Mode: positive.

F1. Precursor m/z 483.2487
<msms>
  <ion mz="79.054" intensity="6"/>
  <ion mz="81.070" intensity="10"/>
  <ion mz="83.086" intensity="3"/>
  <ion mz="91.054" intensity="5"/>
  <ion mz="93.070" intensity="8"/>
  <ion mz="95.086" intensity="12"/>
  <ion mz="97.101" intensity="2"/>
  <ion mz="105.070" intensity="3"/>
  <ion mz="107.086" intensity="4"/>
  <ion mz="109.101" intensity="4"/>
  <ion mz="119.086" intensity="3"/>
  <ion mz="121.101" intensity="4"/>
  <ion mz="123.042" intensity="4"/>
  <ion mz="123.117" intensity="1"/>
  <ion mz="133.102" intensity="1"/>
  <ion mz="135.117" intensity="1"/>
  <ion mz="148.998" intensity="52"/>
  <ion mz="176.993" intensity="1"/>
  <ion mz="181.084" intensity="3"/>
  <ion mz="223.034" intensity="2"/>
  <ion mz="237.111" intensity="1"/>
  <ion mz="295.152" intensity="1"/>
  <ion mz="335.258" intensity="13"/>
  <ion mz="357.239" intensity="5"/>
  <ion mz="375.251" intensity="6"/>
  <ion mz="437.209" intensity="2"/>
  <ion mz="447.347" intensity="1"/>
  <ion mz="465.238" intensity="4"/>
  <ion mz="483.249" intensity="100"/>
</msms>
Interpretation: Best ion formula, uncertain: C23H41NaO7P+. Eluted at 13.1 min.
Peaks:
- m/z 79.054 C6H7+
- m/z 81.070 C6H9+
- m/z 83.086 C6H11+
- m/z 91.054 C7H7+
- m/z 93.070 C7H9+
- m/z 95.086 C7H11+
- m/z 97.101 C7H13+
- m/z 105.070 C8H9+
- m/z 107.086 C8H11+
- m/z 109.101 C8H13+
- m/z 119.086 C9H11+
- m/z 121.101 C9H13+
- m/z 123.042 C5H8NaO2+
- m/z 148.998 C2H7NaO4P+
- m/z 181.084 C8H14NaO3+
- m/z 223.034 C5H13NaO6P+
- m/z 375.251 C21H36NaO4+ (C2H5O3P lost)
- m/z 437.209 C21H35NaO6P+ (C2H6O lost)
- m/z 465.238 C23H39NaO6P+ (H2O lost)
- m/z 483.249 precursor
Possible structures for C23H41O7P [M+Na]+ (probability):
- CCC=CCC=CCC=CCCCCCCCC(=O)OCC(O)COP(=O)(O)OCC: 47%
- other: 53%

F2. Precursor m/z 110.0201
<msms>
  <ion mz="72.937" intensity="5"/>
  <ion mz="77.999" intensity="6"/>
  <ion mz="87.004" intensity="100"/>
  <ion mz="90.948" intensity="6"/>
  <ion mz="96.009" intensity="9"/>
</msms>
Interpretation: Likely magnesium adduct ion: MgC2H4N3O+. Eluted at 13.1 min.

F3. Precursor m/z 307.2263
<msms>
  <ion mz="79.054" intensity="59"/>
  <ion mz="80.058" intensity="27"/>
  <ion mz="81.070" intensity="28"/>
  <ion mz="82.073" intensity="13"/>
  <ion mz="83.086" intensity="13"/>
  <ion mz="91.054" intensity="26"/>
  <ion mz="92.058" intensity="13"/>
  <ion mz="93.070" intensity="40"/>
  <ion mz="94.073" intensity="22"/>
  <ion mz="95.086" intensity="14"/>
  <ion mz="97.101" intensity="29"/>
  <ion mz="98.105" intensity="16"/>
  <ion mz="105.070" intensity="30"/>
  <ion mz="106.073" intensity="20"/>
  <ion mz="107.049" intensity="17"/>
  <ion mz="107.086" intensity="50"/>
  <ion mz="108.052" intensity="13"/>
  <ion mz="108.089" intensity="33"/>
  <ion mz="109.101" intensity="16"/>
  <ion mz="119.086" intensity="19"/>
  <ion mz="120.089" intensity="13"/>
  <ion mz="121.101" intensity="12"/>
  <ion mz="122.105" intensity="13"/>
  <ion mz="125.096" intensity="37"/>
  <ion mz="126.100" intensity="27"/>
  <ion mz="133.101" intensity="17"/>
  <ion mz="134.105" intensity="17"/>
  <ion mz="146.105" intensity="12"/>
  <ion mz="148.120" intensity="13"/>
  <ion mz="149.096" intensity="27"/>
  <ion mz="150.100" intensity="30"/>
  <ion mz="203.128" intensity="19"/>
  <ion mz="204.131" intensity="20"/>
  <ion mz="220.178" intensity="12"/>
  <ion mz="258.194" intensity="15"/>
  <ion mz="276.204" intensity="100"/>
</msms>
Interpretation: Ion formula C19H31O3+; adduct and structure open. Some main peaks are unassigned, so the spectrum may be mixed. Eluted at 13.1 min.

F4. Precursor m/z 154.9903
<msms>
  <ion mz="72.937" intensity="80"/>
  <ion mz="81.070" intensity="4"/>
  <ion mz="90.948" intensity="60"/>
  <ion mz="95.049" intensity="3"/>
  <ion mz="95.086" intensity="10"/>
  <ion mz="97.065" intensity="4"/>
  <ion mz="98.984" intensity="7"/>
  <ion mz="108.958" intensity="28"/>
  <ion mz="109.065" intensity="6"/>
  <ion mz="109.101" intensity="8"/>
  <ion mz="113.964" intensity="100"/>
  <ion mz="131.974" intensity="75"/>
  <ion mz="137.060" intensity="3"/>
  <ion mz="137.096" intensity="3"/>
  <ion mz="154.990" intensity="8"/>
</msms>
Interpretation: Likely inorganic or metal-containing ion. Eluted at 13.1 min.

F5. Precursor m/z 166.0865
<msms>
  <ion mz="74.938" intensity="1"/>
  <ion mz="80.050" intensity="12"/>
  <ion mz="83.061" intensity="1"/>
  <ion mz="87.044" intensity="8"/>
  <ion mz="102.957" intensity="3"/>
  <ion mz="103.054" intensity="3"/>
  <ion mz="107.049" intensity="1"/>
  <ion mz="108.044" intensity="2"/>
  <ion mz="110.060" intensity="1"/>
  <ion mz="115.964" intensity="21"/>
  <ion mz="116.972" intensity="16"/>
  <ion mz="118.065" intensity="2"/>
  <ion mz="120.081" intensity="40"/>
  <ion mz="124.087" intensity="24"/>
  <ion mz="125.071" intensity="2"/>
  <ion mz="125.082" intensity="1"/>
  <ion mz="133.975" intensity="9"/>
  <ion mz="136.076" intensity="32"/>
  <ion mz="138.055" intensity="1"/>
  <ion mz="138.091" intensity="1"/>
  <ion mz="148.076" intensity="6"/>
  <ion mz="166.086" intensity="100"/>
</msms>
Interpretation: Likely formula C9H11NO2 ([M+H]+, ion C9H12NO2+). Eluted at 13.1 min.
Peaks:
- m/z 80.050 C5H6N+ (C4H6O2 lost)
- m/z 87.044 C4H7O2+ (C5H5N lost)
- m/z 103.054 C8H7+ (CH5NO2 lost)
- m/z 108.044 C6H6NO+ (C3H6O lost)
- m/z 118.065 C8H8N+ (CH4O2 lost)
- m/z 120.081 C8H10N+ (CH2O2 lost)
- m/z 136.076 C8H10NO+ (CH2O lost)
- m/z 148.076 C9H10NO+ (H2O lost)
- m/z 166.086 precursor
Possible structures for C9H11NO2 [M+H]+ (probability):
- Phenylalanine, NC(Cc1ccccc1)C(=O)O: 9%
- 3-(hydroxymethyl)-6,7-dihydro-5H-indolizin-8-one, O=C1CCCn2c(CO)ccc21: 3%
- other: 88%

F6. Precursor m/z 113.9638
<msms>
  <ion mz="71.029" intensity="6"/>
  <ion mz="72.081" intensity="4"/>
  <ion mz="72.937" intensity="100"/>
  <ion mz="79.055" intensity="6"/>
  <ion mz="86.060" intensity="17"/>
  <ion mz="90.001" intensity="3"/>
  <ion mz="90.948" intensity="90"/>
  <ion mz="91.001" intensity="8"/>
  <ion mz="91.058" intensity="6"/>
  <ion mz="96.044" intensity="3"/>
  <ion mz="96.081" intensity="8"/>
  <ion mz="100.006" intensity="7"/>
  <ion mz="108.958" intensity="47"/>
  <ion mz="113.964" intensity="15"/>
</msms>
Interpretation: Likely iron adduct ion: FeC2H4NO+. Eluted at 13.2 min.

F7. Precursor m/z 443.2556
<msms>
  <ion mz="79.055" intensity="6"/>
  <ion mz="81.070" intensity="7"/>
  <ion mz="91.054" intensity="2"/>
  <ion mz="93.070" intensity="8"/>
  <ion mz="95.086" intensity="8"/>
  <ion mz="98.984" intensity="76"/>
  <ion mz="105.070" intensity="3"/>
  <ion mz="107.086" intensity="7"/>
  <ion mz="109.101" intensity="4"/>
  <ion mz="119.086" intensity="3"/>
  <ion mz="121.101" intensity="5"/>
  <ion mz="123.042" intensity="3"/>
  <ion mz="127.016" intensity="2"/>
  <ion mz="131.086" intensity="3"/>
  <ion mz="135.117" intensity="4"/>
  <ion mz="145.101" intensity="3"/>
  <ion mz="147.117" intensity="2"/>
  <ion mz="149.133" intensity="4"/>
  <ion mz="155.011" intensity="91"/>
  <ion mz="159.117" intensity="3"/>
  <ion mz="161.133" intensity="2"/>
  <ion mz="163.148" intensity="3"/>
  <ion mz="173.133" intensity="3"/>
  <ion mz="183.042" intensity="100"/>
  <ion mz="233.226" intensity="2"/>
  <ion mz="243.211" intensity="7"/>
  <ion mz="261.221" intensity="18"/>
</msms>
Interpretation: Best ion formula, uncertain: C23H40O6P+. This ion alone may not settle the call. Eluted at 13.2 min.
Peaks:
- m/z 79.055 C6H7+
- m/z 81.070 C6H9+
- m/z 93.070 C7H9+
- m/z 95.086 C7H11+
- m/z 98.984 H4O4P+
- m/z 107.086 C8H11+
- m/z 109.101 C8H13+
- m/z 121.101 C9H13+
- m/z 155.011 C3H8O5P+
- m/z 183.042 C5H12O5P+
- m/z 243.211 C18H27+
- m/z 261.221 C18H29O+ (C5H11O5P lost)

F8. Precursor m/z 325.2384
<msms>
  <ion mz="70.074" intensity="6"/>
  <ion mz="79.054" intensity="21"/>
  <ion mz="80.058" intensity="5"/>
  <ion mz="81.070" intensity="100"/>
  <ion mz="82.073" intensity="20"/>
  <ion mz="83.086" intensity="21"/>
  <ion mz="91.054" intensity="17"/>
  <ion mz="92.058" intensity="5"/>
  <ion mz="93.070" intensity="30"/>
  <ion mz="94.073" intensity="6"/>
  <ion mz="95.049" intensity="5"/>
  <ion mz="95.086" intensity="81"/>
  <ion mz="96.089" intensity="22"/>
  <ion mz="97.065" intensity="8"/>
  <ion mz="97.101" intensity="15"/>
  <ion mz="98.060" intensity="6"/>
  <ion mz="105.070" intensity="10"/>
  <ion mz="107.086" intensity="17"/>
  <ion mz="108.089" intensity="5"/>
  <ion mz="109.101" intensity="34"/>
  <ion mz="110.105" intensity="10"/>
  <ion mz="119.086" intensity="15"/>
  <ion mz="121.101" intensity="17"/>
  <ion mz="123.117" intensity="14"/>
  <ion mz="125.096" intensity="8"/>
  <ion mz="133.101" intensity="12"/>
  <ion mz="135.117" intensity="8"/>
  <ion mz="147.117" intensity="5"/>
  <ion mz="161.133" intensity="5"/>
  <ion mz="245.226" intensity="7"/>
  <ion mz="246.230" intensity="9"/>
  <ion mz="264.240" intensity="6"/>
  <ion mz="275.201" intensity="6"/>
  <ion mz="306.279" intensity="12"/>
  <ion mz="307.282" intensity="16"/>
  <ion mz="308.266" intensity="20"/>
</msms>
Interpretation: Best ion formula, uncertain: C19H33O4+. Eluted at 13.2 min.
Peaks:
- m/z 79.054 C6H7+
- m/z 81.070 C6H9+
- m/z 83.086 C6H11+
- m/z 91.054 C7H7+
- m/z 93.070 C7H9+
- m/z 95.049 C6H7O+
- m/z 95.086 C7H11+
- m/z 97.065 C6H9O+
- m/z 97.101 C7H13+
- m/z 105.070 C8H9+
- m/z 107.086 C8H11+
- m/z 109.101 C8H13+
- m/z 119.086 C9H11+
- m/z 121.101 C9H13+
- m/z 123.117 C9H15+
- m/z 125.096 C8H13O+
- m/z 133.101 C10H13+ (C9H20O4 lost)
- m/z 135.117 C10H15+ (C9H18O4 lost)
- m/z 147.117 C11H15+ (C8H18O4 lost)
- m/z 161.133 C12H17+ (C7H16O4 lost)
- m/z 245.226 C18H29+ (CH4O4 lost)
- m/z 275.201 C18H27O2+ (CH6O2 lost)
Possible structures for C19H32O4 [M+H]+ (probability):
- carboxy (9Z,12Z)-octadeca-9,12-dienoate, CCCCCC=CCC=CCCCCCCCC(=O)OC(=O)O: 7%
- [(E)-2,4-dihydroxyheptadec-12-en-16-ynyl] acetate, C#CCCC=CCCCCCCCC(O)CC(O)COC(C)=O: 5%
- other: 88%

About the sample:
Organism or sample type: Solanum lycopersicum
Mass spectrometer: Q Exactive
Extract: methanol-water (1:1)
Material: Mesocarp
Method: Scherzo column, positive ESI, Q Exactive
Project: Tomato Endophyte Positive Mode
Accession: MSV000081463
